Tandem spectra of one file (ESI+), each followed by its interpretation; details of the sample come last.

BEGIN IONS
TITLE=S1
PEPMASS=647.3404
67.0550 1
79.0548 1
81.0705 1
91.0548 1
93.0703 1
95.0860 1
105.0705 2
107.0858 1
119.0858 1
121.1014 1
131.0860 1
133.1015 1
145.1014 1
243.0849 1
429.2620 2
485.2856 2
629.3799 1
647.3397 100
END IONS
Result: C33H52NaO11+; most likely C33H52O11 as [M+Na]+. No structure assigned. Collision energy 27.5.

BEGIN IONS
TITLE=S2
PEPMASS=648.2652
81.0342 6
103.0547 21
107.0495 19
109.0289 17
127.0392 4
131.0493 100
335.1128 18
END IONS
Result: C32H42NO13+; most likely C32H38O13 as [M+NH4]+. No structure assigned. Collision energy 27.5.

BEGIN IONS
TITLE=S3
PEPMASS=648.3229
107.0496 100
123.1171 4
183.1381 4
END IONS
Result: Tentative formulas, best first: C30H50NO14+ 0.84. Top candidate: [M+NH4]+ of C30H46O14. By mass alone: 107.0496 C7H7O+. Collision energy 27.5.

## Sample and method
Species named by the depositors: Bletilla striata
Acquired on: Q Exactive
Study: Reference metabolome of Bletilla striata, several tissues, redundant spectra removed
